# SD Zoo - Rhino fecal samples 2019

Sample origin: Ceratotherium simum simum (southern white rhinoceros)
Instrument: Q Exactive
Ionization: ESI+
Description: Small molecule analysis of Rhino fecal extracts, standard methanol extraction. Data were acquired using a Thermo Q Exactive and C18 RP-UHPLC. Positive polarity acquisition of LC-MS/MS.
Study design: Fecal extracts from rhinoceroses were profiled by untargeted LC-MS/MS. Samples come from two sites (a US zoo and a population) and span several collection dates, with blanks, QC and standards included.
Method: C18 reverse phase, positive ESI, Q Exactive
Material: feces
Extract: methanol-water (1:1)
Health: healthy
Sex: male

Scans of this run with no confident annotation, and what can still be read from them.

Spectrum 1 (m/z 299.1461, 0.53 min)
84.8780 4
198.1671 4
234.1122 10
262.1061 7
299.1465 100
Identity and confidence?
Best ion formula, uncertain: C11H19N6O4+. Another ion of the same compound would help confirm this.

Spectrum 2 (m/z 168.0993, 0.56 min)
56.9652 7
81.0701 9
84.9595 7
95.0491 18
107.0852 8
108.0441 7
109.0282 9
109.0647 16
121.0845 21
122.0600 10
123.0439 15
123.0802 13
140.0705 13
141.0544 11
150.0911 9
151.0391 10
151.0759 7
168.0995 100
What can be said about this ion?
Ion formula C7H15NNaO2+; adduct and structure open. Another ion of the same compound would help confirm this.

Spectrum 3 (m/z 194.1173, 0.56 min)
58.0656 14 C3H8N+
84.9596 5
93.0698 3 C7H9+
107.0489 4 C7H7O+ loss of C4H9NO
135.0439 62 C8H7O2+ loss of C3H9N
170.9135 3
188.9241 7
194.1173 100 C11H16NO2+ (precursor)
Identity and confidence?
Tentatively (4-carboxyphenyl)methyl-trimethylazanium, C[N+](C)(C)Cc1ccc(C(=O)O)cc1 (C11H16NO2, [M]+). Estimated probability 0.55.
Chance of each structure for C11H16NO2 [M]+: (4-carboxyphenyl)methyl-trimethylazanium, C[N+](C)(C)Cc1ccc(C(=O)O)cc1 0.55 | (3-carboxyphenyl)methyl-trimethylazanium, C[N+](C)(C)Cc1cccc(C(=O)O)c1 0.06 | none of these 0.39
